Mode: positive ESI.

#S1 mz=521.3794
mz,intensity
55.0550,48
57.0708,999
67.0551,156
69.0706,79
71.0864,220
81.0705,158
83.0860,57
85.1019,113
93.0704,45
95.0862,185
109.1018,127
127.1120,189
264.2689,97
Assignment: Small ions: 127.1120 C8H15O+, 109.1018 C8H13+, 83.0860 C6H11+, 81.0705 C6H9+. No confident formula. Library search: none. RT = 4.5 min Collision energy 45.

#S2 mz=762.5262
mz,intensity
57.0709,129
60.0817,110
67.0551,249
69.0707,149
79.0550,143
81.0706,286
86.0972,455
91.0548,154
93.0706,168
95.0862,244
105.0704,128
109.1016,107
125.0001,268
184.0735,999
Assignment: Best ion formula, uncertain: C40H77NO10P+. Class: Glycerophospholipids. (p = 0.79). RT = 3.5 min Collision energy 45.
Assigned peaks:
- m/z 184.0735 C5H15NO4P+
- m/z 125.0001 C2H6O4P+
- m/z 109.1016 C8H13+
- m/z 105.0704 C8H9+
- m/z 95.0862 C7H11+
- m/z 93.0706 C7H9+
- m/z 91.0548 C7H7+
- m/z 86.0972 C5H12N+
- m/z 81.0706 C6H9+
- m/z 79.0550 C6H7+
- m/z 69.0707 C5H9+
- m/z 67.0551 C5H7+

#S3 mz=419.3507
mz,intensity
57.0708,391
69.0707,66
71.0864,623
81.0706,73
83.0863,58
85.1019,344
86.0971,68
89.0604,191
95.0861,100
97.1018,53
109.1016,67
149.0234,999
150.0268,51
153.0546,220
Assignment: Small ions: 153.0546 C8H9O3+, 109.1016 C8H13+, 95.0861 C7H11+. No confident formula. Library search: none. RT = 3.5 min Collision energy 35.

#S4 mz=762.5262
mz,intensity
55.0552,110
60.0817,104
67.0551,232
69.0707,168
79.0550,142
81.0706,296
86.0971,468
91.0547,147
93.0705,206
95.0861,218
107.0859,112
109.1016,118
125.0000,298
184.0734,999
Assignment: Best ion formula, uncertain: C40H77NO10P+. Class: Glycerophospholipids. (p = 0.79). RT = 4.4 min Collision energy 45.
Assigned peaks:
- m/z 184.0734 C5H15NO4P+
- m/z 125.0000 C2H6O4P+
- m/z 109.1016 C8H13+
- m/z 107.0859 C8H11+
- m/z 95.0861 C7H11+
- m/z 93.0705 C7H9+
- m/z 91.0547 C7H7+
- m/z 86.0971 C5H12N+
- m/z 81.0706 C6H9+
- m/z 79.0550 C6H7+
- m/z 69.0707 C5H9+
- m/z 67.0551 C5H7+
- m/z 60.0817 C3H10N+

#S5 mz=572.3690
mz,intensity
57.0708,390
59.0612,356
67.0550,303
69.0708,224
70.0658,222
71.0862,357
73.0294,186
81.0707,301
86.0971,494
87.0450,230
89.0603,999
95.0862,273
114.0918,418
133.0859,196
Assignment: Small ions: 133.0859 C6H13O3+, 114.0918 C6H12NO+, 95.0862 C7H11+, 89.0603 C4H9O2+, 86.0971 C5H12N+, 71.0862 C5H11+. Possible markers: 133.0859 (polyethylene glycol unit), 89.0603 (polyethylene glycol unit), 86.0971 (leucine or isoleucine immonium). Candidate ion formulas, none certain: C30H55NO7P+, score 0.09. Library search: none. RT = 0.2 min Collision energy 45.

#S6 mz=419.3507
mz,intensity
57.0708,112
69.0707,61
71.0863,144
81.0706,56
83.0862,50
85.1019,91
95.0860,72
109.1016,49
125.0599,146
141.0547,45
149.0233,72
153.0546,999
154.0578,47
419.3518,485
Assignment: Best ion formula, uncertain: C27H47O3+. (p = 0.86). RT = 4.4 min Collision energy 35.
Assigned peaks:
- m/z 419.3518 C27H47O3+ (precursor)
- m/z 153.0546 C8H9O3+
- m/z 141.0547 C7H9O3+
- m/z 125.0599 C7H9O2+
- m/z 109.1016 C8H13+
- m/z 95.0860 C7H11+
- m/z 85.1019 C6H13+
- m/z 83.0862 C6H11+
- m/z 81.0706 C6H9+
- m/z 71.0863 C5H11+
- m/z 69.0707 C5H9+

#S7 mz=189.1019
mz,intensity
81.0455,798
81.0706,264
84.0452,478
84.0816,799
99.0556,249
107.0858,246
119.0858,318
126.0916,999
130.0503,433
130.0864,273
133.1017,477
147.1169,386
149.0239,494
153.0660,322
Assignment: Small ions: 133.1017 C10H13+, 130.0503 C5H8NO3+, 126.0916 C7H12NO+, 119.0858 C9H11+, 107.0858 C8H11+, 99.0556 C4H7N2O+. No confident formula. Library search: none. RT = 5.2 min Collision energy 35.

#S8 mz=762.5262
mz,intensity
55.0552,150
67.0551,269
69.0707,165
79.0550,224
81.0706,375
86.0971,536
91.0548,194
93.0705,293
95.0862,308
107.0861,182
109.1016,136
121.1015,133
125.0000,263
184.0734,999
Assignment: Best ion formula, uncertain: C40H77NO10P+. Class: Glycerophospholipids. (p = 0.79) The spectrum may be mixed. RT = 4.9 min Collision energy 45.
Assigned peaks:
- m/z 184.0734 C5H15NO4P+
- m/z 125.0000 C2H6O4P+
- m/z 121.1015 C9H13+
- m/z 109.1016 C8H13+
- m/z 107.0861 C8H11+
- m/z 95.0862 C7H11+
- m/z 93.0705 C7H9+
- m/z 91.0548 C7H7+
- m/z 86.0971 C5H12N+
- m/z 81.0706 C6H9+
- m/z 79.0550 C6H7+
- m/z 69.0707 C5H9+
- m/z 67.0551 C5H7+
- m/z 55.0552 C4H7+

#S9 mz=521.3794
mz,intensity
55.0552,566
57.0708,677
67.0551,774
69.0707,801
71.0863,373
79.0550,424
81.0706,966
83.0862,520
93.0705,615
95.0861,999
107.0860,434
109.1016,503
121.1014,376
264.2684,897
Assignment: Small ions: 121.1014 C9H13+, 109.1016 C8H13+, 107.0860 C8H11+, 95.0861 C7H11+, 93.0705 C7H9+. No confident formula. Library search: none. RT = 4.2 min Collision energy 45.

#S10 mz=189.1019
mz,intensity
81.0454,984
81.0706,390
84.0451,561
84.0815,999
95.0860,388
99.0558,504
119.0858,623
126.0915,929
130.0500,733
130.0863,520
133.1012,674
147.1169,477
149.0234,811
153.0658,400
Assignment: Small ions: 133.1012 C10H13+, 126.0915 C7H12NO+, 119.0858 C9H11+, 99.0558 C4H7N2O+, 95.0860 C7H11+. No confident formula. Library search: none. RT = 5.0 min Collision energy 35.

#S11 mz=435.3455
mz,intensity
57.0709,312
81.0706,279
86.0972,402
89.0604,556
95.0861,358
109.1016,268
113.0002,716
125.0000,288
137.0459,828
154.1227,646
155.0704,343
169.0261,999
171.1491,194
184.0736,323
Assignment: Small ions: 171.1491 C9H19N2O+, 155.0704 C8H11O3+, 154.1227 C9H16NO+, 109.1016 C8H13+, 95.0861 C7H11+. No confident formula. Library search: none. RT = 1.6 min Collision energy 35.

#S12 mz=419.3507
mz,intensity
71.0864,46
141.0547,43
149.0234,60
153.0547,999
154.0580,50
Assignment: Likely formula C27H46O3 ([M+H]+, ion C27H47O3+). (p = 0.90) The spectrum may be mixed. RT = 3.7 min Collision energy 35.
Assigned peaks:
- m/z 153.0547 C8H9O3+
- m/z 141.0547 C7H9O3+
- m/z 71.0864 C5H11+
Candidates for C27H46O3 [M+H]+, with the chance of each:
- CCCCCCCCCCCCCCCCCCCCC1=CC(=O)C=C(OC)C1=O (in silico): 0.08
- COc1c(O)cc(O)cc1CCC(C)CCCC(C)CCCC(C)CCC=C(C)C: 0.04
- other: 0.88

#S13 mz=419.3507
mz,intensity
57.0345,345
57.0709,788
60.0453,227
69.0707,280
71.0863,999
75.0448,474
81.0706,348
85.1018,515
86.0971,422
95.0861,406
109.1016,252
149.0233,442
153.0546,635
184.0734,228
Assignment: Small ions: 153.0546 C8H9O3+, 109.1016 C8H13+, 95.0861 C7H11+, 85.1018 C6H13+. No confident formula. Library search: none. The spectrum may be mixed. RT = 2.8 min Collision energy 35.

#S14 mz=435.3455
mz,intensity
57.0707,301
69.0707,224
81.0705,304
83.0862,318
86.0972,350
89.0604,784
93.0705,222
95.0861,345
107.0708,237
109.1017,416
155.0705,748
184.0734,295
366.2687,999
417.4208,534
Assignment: Small ions: 155.0705 C8H11O3+, 109.1017 C8H13+, 107.0708 C4H11O3+, 95.0861 C7H11+, 93.0705 C7H9+, 89.0604 C4H9O2+, 81.0705 C6H9+. Possible markers: 89.0604 (polyethylene glycol unit). No confident formula. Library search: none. RT = 2.5 min Collision energy 35.

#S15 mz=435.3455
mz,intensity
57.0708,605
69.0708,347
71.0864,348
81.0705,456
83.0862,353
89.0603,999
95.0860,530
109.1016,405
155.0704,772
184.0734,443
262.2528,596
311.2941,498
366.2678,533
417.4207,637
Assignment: Small ions: 155.0704 C8H11O3+, 109.1016 C8H13+, 95.0860 C7H11+, 89.0603 C4H9O2+. Possible markers: 89.0603 (polyethylene glycol unit). No confident formula. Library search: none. The spectrum may be mixed. RT = 2.7 min Collision energy 35.

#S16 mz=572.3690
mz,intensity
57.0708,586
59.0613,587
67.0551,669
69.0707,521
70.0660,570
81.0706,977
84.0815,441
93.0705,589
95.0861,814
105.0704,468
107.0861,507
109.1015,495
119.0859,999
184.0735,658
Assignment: Small ions: 119.0859 C9H11+, 109.1015 C8H13+, 107.0861 C8H11+, 105.0704 C8H9+, 95.0861 C7H11+, 93.0705 C7H9+. No confident formula. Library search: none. RT = 1.8 min Collision energy 45.

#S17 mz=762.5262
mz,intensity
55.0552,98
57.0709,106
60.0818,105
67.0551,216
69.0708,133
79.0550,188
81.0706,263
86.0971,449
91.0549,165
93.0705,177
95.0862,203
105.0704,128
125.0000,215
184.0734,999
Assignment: Best ion formula, uncertain: C40H77NO10P+. Class: Glycerophospholipids. (p = 0.79). RT = 3.7 min Collision energy 45.
Assigned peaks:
- m/z 184.0734 C5H15NO4P+
- m/z 125.0000 C2H6O4P+
- m/z 105.0704 C8H9+
- m/z 95.0862 C7H11+
- m/z 93.0705 C7H9+
- m/z 91.0549 C7H7+
- m/z 86.0971 C5H12N+
- m/z 81.0706 C6H9+
- m/z 79.0550 C6H7+
- m/z 69.0708 C5H9+
- m/z 67.0551 C5H7+

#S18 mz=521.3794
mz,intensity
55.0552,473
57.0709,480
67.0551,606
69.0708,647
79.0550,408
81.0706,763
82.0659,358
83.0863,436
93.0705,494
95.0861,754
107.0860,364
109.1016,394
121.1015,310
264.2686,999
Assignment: Small ions: 121.1015 C9H13+, 109.1016 C8H13+, 107.0860 C8H11+, 95.0861 C7H11+, 93.0705 C7H9+. No confident formula. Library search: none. RT = 4.0 min Collision energy 45.

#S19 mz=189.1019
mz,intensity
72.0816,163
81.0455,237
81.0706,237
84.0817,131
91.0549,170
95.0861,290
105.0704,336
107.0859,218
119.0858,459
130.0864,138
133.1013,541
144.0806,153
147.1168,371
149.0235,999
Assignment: Best ion formula, uncertain: C11H13N2O+. The call may need more than this one scan. (p = 0.74). RT = 4.7 min Collision energy 35.
Assigned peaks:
- m/z 144.0806 C10H10N+ loss of CH3NO
- m/z 133.1013 C10H13+ loss of CN2O
- m/z 119.0858 C9H11+ loss of C2H2N2O
- m/z 107.0859 C8H11+ loss of C3H2N2O
- m/z 105.0704 C8H9+ loss of C3H4N2O
- m/z 95.0861 C7H11+ loss of C4H2N2O
- m/z 91.0549 C7H7+ loss of C4H6N2O
- m/z 84.0817 C5H10N+
- m/z 81.0706 C6H9+
- m/z 81.0455 C4H5N2+

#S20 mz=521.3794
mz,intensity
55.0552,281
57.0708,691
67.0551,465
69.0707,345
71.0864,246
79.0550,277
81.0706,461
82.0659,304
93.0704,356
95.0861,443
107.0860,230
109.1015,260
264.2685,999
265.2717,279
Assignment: Small ions: 109.1015 C8H13+, 107.0860 C8H11+, 95.0861 C7H11+, 93.0704 C7H9+. No confident formula. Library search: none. RT = 4.7 min Collision energy 45.

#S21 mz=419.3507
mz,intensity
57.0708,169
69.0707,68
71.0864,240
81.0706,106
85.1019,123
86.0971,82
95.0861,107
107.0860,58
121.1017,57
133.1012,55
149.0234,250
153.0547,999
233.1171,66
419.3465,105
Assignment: Small ions: 153.0547 C8H9O3+, 133.1012 C10H13+, 121.1017 C9H13+, 107.0860 C8H11+, 95.0861 C7H11+. No confident formula. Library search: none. RT = 3.9 min Collision energy 35.

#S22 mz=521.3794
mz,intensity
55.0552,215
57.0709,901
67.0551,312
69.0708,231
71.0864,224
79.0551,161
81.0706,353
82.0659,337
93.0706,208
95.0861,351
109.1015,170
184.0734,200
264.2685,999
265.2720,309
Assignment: Small ions: 109.1015 C8H13+, 95.0861 C7H11+. No confident formula. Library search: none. RT = 5.0 min Collision energy 45.

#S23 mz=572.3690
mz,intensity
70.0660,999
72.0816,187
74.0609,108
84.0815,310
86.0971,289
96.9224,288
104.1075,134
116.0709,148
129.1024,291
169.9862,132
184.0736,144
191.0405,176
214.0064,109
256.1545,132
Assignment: Best ion formula, uncertain: C32H50N3O6+. (p = 0.58). RT = 0.5 min Collision energy 45.
Assigned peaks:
- m/z 256.1545 C13H22NO4+
- m/z 184.0736 C9H12O4+•
- m/z 129.1024 C6H13N2O+
- m/z 116.0709 C5H10NO2+
- m/z 104.1075 C5H14NO+
- m/z 86.0971 C5H12N+
- m/z 84.0815 C5H10N+
- m/z 74.0609 C3H8NO+
- m/z 72.0816 C4H10N+
- m/z 70.0660 C4H8N+

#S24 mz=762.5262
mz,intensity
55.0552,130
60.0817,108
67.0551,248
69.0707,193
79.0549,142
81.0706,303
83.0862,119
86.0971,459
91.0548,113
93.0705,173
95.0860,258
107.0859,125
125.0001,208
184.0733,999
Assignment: Best ion formula, uncertain: C40H77NO10P+. Class: Glycerophospholipids. (p = 0.79). RT = 4.0 min Collision energy 45.
Assigned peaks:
- m/z 184.0733 C5H15NO4P+
- m/z 125.0001 C2H6O4P+
- m/z 107.0859 C8H11+
- m/z 95.0860 C7H11+
- m/z 93.0705 C7H9+
- m/z 91.0548 C7H7+
- m/z 86.0971 C5H12N+
- m/z 83.0862 C6H11+
- m/z 81.0706 C6H9+
- m/z 79.0549 C6H7+
- m/z 69.0707 C5H9+
- m/z 67.0551 C5H7+
- m/z 60.0817 C3H10N+

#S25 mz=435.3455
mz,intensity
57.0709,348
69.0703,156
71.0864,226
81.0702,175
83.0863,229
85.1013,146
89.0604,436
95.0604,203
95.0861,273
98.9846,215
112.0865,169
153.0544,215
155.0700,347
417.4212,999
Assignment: Best ion formula, uncertain: C27H47O4+. (p = 0.60) The spectrum may be mixed. RT = 3.2 min Collision energy 35.
Assigned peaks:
- m/z 155.0700 C8H11O3+
- m/z 153.0544 C8H9O3+
- m/z 95.0861 C7H11+
- m/z 85.1013 C6H13+
- m/z 83.0863 C6H11+
- m/z 81.0702 C6H9+
- m/z 71.0864 C5H11+
- m/z 69.0703 C5H9+

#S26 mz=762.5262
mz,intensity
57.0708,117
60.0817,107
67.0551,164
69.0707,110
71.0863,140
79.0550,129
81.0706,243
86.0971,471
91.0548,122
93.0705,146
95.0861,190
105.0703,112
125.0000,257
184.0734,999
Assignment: Best ion formula, uncertain: C40H77NO10P+. Class: Glycerophospholipids. (p = 0.79). RT = 3.0 min Collision energy 45.
Assigned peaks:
- m/z 184.0734 C5H15NO4P+
- m/z 125.0000 C2H6O4P+
- m/z 105.0703 C8H9+
- m/z 95.0861 C7H11+
- m/z 93.0705 C7H9+
- m/z 91.0548 C7H7+
- m/z 86.0971 C5H12N+
- m/z 81.0706 C6H9+
- m/z 79.0550 C6H7+
- m/z 71.0863 C5H11+
- m/z 69.0707 C5H9+
- m/z 67.0551 C5H7+

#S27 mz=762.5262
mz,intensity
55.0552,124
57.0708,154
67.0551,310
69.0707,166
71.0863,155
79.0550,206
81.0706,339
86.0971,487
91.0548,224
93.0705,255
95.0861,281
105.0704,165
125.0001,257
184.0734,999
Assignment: Best ion formula, uncertain: C40H77NO10P+. Class: Glycerophospholipids. (p = 0.79). RT = 3.3 min Collision energy 45.
Assigned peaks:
- m/z 184.0734 C5H15NO4P+
- m/z 125.0001 C2H6O4P+
- m/z 105.0704 C8H9+
- m/z 95.0861 C7H11+
- m/z 93.0705 C7H9+
- m/z 91.0548 C7H7+
- m/z 86.0971 C5H12N+
- m/z 81.0706 C6H9+
- m/z 79.0550 C6H7+
- m/z 71.0863 C5H11+
- m/z 69.0707 C5H9+
- m/z 67.0551 C5H7+

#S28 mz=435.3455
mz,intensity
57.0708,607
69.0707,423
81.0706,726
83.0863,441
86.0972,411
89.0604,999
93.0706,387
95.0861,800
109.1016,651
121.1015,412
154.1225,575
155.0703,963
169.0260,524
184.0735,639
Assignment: Small ions: 155.0703 C8H11O3+, 154.1225 C9H16NO+, 121.1015 C9H13+, 109.1016 C8H13+, 95.0861 C7H11+. No confident formula. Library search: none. RT = 2.1 min Collision energy 35.

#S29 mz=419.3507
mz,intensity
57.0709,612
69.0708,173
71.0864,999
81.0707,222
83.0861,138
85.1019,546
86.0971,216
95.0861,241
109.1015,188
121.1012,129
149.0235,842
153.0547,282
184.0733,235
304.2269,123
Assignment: Small ions: 153.0547 C8H9O3+, 121.1012 C9H13+, 109.1015 C8H13+, 95.0861 C7H11+, 83.0861 C6H11+. No confident formula. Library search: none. RT = 3.0 min Collision energy 35.

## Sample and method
Species: Homo sapiens
Mass spectrometer: Thermo LTQ XL
Preparation in this study: Tissue homogenized in 80% methanol, then dichloromethane/methanol (3:1) for lipids; dried extract. UPLC on C18 (50 x 2.1 mm, 1.7 um) with HRMS on Thermo LTQ XL, positive and negative modes.
Study design: Lipidomic profiling of lung tissue from non-small cell lung cancer patients (adenocarcinoma and squamous cell carcinoma) to find discriminant lipids. Tumor tissue was compared with paired adjacent and distant normal tissue, with discovery and validation sets.
Material: lung tissue
Sample: chromatography: Reversed phase; ACQUITY UPLC BEH C18 (50 x 2.1mm,1.7um)
Title: Tissue Lipidomic Profiling for Detection of Non-Small Cell Lung Cancer
Repository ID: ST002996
